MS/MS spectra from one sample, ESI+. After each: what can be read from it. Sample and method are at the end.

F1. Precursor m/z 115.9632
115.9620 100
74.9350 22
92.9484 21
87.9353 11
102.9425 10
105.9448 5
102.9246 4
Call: Likely inorganic or metal-containing ion. This scan alone may not settle the call. (p = 0.70). Retention time: 794 s.

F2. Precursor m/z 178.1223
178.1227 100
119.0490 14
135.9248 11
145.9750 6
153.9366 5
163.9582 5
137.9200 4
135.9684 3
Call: Tentative composition C11H16NO+. Retention time: 793 s.

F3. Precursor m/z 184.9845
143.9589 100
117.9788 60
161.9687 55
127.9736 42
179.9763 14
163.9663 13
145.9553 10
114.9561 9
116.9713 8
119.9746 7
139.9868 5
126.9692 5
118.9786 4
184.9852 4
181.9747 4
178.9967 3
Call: Likely inorganic or metal-containing ion. (p = 0.80). Retention time: 795 s.

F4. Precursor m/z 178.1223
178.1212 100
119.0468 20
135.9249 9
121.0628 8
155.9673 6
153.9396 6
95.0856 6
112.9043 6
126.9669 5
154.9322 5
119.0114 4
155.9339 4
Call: Tentative composition C11H16NO+. Retention time: 792 s.

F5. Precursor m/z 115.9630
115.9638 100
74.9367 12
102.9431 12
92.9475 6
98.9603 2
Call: Likely inorganic or metal-containing ion. This scan alone may not settle the call. (p = 0.71). Retention time: 795 s.

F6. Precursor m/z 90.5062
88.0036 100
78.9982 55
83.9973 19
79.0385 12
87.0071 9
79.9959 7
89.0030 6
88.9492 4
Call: Unassigned. Retention time: 794 s.

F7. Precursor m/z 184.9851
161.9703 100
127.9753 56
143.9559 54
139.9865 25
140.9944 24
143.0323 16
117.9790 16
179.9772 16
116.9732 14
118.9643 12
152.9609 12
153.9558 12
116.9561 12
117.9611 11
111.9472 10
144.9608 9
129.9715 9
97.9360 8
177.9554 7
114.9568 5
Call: Likely inorganic or metal-containing ion. This scan alone may not settle the call. (p = 0.78). Retention time: 793 s.

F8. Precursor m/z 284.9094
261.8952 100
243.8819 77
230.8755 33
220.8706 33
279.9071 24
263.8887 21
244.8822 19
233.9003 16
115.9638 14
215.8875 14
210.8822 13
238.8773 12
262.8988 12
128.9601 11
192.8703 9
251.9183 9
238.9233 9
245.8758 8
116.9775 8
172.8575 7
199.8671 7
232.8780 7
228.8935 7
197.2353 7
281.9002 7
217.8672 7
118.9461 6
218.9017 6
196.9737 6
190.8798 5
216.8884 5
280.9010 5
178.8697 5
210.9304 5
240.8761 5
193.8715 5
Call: Likely inorganic or metal-containing ion. This scan alone may not settle the call. (p = 0.77). Retention time: 795 s.

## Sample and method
Organism: Mus musculus
Acquired on: maXis
Health: autism spectrum disorder model
Project: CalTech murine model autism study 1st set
